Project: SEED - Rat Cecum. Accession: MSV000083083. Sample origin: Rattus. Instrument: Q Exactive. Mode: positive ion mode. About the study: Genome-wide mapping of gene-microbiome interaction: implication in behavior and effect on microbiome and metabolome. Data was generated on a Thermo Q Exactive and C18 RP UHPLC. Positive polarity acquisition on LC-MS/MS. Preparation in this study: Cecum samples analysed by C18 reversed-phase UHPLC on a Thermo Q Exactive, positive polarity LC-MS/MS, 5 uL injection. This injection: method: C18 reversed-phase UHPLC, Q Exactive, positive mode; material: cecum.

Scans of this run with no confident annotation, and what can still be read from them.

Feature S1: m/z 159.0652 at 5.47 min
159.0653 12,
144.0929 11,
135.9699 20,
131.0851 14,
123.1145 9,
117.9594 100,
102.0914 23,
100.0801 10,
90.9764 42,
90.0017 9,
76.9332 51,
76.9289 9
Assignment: Likely inorganic or metal-containing ion. Estimated probability 0.80.

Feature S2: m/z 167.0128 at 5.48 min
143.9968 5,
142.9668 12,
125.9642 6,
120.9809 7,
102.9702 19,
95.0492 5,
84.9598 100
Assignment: Likely inorganic or metal-containing ion. Estimated probability 0.80.

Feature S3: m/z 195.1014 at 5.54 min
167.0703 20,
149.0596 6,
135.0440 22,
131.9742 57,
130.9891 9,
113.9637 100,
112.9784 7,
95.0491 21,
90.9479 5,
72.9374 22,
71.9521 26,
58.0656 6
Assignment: Likely formula C11H14O3 ([M+H]+, ion C11H15O3+). Much of the strong signal is not assigned to this ion.

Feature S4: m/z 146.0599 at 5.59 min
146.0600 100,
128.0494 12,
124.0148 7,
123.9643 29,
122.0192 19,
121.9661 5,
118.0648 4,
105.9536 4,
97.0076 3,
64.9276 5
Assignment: The ion is C9H8NO+.

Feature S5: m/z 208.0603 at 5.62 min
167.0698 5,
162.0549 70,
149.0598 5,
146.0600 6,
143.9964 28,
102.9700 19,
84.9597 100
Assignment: Likely formula C10H9NO4 ([M+H]+, ion C10H10NO4+). Much of the strong signal is not assigned to this ion.

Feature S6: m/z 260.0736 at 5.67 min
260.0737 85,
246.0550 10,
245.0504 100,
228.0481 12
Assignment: Ion formula probably C14H14NO2S+. Estimated probability 0.53.
Peak assignments: 228.0481: C13H10NOS+; 245.0504: C13H11NO2S+•; 260.0737: C14H14NO2S+ (precursor)

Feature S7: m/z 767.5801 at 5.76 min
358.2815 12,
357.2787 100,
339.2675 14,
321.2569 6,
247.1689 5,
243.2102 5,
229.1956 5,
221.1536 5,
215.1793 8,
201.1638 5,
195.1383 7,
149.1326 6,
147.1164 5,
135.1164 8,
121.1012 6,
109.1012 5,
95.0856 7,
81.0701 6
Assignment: Tentatively CC(CCC(=O)OC1CCC2(C)C(CCC3C2CC(O)C2(C)C(C(C)CCC(=O)O)CCC32)C1)C1CCC2C3CCC4CC(O)CCC4(C)C3CC(O)C12C or a related isomer (C48H78O7, [M+H]+). Likely class: Steroids and steroid derivatives. Estimated probability 0.51.
Peak assignments: 81.0701: C6H9+; 95.0856: C7H11+; 109.1012: C8H13+; 121.1012: C9H13+; 135.1164: C10H15+; 147.1164: C11H15+; 149.1326: C11H17+; 195.1383: C12H19O2+; 201.1638: C15H21+; 215.1793: C16H23+; 221.1536: C14H21O2+; 229.1956: C17H25+; 243.2102: C18H27+; 247.1689: C16H23O2+; 321.2569: C24H33+; 339.2675: C24H35O+; 357.2787: C24H37O2+

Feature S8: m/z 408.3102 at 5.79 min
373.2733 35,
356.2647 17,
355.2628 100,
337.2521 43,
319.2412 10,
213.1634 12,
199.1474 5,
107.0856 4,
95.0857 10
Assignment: Likely 7alpha-hydroxy-3-oxo-5beta-cholan-24-oate, CC(CCC(=O)O)C1CCC2C3C(O)CC4CC(=O)CCC4(C)C3CCC12C or a close isomer (C24H38O4, [M+NH4]+). Estimated probability 0.82.
Peak assignments: 95.0857: C7H11+; 107.0856: C8H11+; 199.1474: C15H19+; 213.1634: C16H21+; 319.2412: C24H31+; 337.2521: C24H33O+; 355.2628: C24H35O2+; 373.2733: C24H37O3+
Possible structures for C24H38O4 [M+NH4]+ (probability): 12alpha-hydroxy-3-oxo-5beta-cholan-24-oate, CC(CCC(=O)O)C1CCC2C3CCC4CC(=O)CCC4(C)C3CC(O)C12C, p=28%; 7alpha-hydroxy-3-oxo-5beta-cholan-24-oate, CC(CCC(=O)O)C1CCC2C3C(O)CC4CC(=O)CCC4(C)C3CCC12C, p=21%; CC(CCC(=O)O)C1CCC2C3CC(=O)C4CC(O)CCC4(C)C3CCC12C, p=3%; not listed, p=48%

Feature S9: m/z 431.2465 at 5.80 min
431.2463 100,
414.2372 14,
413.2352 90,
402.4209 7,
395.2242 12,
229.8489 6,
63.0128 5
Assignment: Losses from the precursor: H2O to 413.2352. Tentative formulas, best first: C25H36ClN2O2+ (54% of fragment height). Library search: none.

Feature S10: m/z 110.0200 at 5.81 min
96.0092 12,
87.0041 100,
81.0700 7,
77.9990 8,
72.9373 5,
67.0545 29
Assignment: No confident formula. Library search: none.

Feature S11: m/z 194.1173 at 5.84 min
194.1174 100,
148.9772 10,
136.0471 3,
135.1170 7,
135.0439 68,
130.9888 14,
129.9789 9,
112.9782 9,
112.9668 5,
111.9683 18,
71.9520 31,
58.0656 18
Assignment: Likely formula C11H16NO2 ([M]+, ion C11H16NO2+).

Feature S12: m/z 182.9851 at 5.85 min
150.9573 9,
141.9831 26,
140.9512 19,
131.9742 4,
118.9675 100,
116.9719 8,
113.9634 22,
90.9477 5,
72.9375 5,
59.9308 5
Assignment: Likely inorganic or metal-containing ion. Estimated probability 0.80.

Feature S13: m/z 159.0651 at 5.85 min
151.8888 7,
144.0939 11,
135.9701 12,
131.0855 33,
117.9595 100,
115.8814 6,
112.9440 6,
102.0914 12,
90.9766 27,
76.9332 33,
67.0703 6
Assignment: Likely inorganic or metal-containing ion. A better scan would help confirm this. Estimated probability 0.78.

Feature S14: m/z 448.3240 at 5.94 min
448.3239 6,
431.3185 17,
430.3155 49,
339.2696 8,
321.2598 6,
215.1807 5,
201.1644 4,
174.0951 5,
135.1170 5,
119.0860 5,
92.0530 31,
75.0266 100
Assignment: Ion formula probably C27H46NO2S+. Estimated probability 0.58.
Peak assignments: 75.0266: C3H7S+; 92.0530: C3H10NS+; 119.0860: C9H11+; 135.1170: C10H15+; 174.0951: C8H16NOS+; 201.1644: C15H21+; 448.3239: C27H46NO2S+ (precursor)
Possible structures for C27H47NO3S [M+H-H2O]+ (probability): CSCCNC(=O)CCC(C)C1CCC2C3C(O)CC4CC(O)CCC4(C)C3CCC12C, p=41%; CSCCNC(=O)CCC(C)C1CCC2C3CCC4CC(O)CCC4(C)C3CC(O)C12C, p=5%; not listed, p=54%

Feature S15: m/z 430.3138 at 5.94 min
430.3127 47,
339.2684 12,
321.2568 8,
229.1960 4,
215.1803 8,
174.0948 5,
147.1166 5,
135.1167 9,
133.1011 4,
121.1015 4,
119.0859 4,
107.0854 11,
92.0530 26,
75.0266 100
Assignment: Likely formula C27H47NO3S ([M+H-2H2O]+, ion C27H44NOS+). Estimated probability 0.80.
Peak assignments: 75.0266: C3H7S+; 92.0530: C3H10NS+; 107.0854: C8H11+; 119.0859: C9H11+; 121.1015: C9H13+; 133.1011: C10H13+; 135.1167: C10H15+; 147.1166: C11H15+; 174.0948: C8H16NOS+; 215.1803: C16H23+; 229.1960: C17H25+; 321.2568: C24H33+; 339.2684: C24H35O+; 430.3127: C27H44NOS+ (precursor)
Possible structures for C27H47NO3S [M+H-2H2O]+ (probability): CSCCNC(=O)CCC(C)C1CCC2C3C(O)CC4CC(O)CCC4(C)C3CCC12C, p=24%; CSCCNC(=O)CCC(C)C1CCC2C3CC(O)C4CC(O)CCC4(C)C3CCC12C (in silico), p=11%; CSCCNC(=O)CCC(C)C1CCC2C3CCC4CC(O)CCC4(C)C3CC(O)C12C, p=4%; not listed, p=61%

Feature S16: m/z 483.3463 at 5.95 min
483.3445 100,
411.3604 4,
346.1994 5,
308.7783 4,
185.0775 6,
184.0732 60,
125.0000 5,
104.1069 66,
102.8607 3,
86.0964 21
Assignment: By mass alone: 104.1069 C5H14NO+, 86.0964 C5H12N+. Often a marker: 104.1069 (choline); isomers are possible. No confident formula. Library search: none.

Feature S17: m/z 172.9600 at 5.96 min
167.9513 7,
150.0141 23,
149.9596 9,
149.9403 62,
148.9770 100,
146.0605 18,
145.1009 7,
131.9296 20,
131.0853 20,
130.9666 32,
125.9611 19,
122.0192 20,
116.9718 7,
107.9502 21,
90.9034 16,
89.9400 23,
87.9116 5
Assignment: Likely inorganic or metal-containing ion. Estimated probability 0.80.

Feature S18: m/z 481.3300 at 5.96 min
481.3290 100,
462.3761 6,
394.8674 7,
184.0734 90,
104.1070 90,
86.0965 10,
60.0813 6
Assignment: By mass alone: 104.1070 C5H14NO+, 86.0965 C5H12N+, 60.0813 C3H10N+. Often a marker: 104.1070 (choline); isomers are possible. No confident formula. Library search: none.

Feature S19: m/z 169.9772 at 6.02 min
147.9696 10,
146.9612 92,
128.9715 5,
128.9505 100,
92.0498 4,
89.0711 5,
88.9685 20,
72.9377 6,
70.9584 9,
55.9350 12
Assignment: Likely inorganic or metal-containing ion. Estimated probability 0.80.

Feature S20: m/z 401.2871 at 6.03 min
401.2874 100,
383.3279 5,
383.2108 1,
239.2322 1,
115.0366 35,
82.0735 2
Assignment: Likely formula C20H42O6 ([M+Na]+, ion C20H42NaO6+). A better scan would help confirm this. Estimated probability 0.80.
Peak assignments: 115.0366: C3H8NaO3+; 401.2874: C20H42NaO6+ (precursor)

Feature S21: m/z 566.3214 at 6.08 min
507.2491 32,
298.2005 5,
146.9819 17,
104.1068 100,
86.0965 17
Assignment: A weak lead: LPC 20:4, C28H50NO7P, [M+Na]+. Estimated probability 0.54.
Peak assignments: 86.0965: C5H12N+; 104.1068: C5H14NO+; 146.9819: C2H5NaO4P+; 298.2005: C16H28NO4+; 507.2491: C25H41NaO7P+

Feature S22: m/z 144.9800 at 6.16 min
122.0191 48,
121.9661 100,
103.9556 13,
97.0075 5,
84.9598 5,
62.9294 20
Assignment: Likely inorganic or metal-containing ion. Estimated probability 0.80.

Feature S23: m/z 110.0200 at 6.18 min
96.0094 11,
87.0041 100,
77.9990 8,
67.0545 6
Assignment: Probably not a sample metabolite as such: magnesium adduct ion, MgC2H4N3O+. A better scan would help confirm this. Estimated probability 0.90.

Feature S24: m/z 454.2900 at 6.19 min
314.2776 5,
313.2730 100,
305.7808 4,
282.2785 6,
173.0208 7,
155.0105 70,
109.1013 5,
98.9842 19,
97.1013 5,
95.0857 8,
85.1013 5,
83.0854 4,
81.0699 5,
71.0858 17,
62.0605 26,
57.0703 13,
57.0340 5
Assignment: By mass alone: 109.1013 C8H13+, 95.0857 C7H11+, 81.0699 C6H9+, 71.0858 C5H11+, 62.0605 C2H8NO+, 57.0703 C4H9+, 57.0340 C3H5O+. No confident formula. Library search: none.

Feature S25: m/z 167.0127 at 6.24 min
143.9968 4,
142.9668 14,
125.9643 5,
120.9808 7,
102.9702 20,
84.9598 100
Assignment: Likely inorganic or metal-containing ion. Estimated probability 0.80.
